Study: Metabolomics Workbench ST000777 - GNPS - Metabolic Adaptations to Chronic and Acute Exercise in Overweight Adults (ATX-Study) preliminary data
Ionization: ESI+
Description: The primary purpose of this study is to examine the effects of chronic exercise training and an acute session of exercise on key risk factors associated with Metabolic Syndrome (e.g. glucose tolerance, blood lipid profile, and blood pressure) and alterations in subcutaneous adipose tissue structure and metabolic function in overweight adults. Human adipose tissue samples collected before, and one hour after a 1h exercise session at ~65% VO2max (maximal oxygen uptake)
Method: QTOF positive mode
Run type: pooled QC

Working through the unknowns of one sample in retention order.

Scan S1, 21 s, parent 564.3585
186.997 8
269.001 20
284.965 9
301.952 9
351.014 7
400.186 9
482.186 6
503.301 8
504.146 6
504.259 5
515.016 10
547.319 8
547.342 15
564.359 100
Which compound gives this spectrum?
Tentative composition C24H54NO13+. The call may need more than this one scan.

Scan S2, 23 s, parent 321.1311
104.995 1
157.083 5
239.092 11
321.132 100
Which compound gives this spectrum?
Main product ions: 239.092 C12H15O5+, 157.083 C6H14NaO3+, 104.995 C4H2NaO2+. Tentatively Sesamex, CCOCCOCCOC(C)Oc1ccc2c(c1)OCO2 (C15H22O6, [M+Na]+).
Ranked candidates for C15H22O6 [M+Na]+: Sesamex, CCOCCOCCOC(C)Oc1ccc2c(c1)OCO2: 66%; other: 34%

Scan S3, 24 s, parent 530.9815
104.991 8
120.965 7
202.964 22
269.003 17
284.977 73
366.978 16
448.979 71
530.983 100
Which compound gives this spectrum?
Likely inorganic or metal-containing ion.

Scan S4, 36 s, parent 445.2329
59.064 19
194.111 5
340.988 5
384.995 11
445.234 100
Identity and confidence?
The ion is C24H33N2O6+. This ion alone may not settle the call.

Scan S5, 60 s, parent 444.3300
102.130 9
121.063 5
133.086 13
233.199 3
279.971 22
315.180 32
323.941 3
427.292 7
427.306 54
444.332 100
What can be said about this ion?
Precursor loses NH3 to 427.306. Tentatively CC(C)(C)CC(C)(C)c1ccc(OCCOCCOCCOCCOCCO)cc1 (C24H42O6, [M+NH4]+). This scan alone may not settle the call.
Ranked candidates for C24H42O6 [M+NH4]+: CC(C)(C)CC(C)(C)c1ccc(OCCOCCOCCOCCOCCO)cc1: 63%; CCCCCC(C)(C)c1ccc(OCCOCCOCCOCCOCCO)cc1: 3%; other: 34%

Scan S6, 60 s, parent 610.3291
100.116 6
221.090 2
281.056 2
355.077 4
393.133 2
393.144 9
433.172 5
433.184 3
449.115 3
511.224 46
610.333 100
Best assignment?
Not annotated.

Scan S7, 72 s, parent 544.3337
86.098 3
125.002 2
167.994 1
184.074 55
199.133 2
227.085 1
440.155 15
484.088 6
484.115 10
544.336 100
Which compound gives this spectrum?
Main product ions: 199.133 C11H19O3+, 184.074 C5H15NO4P+, 86.098 C5H12N+. A weak lead: LPC 20:4, C28H50NO7P, [M+H]+.

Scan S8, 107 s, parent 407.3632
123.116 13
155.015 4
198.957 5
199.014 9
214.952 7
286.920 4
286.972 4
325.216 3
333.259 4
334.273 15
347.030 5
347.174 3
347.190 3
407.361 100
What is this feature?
Low-mass fragments fit 123.116 C9H15+.
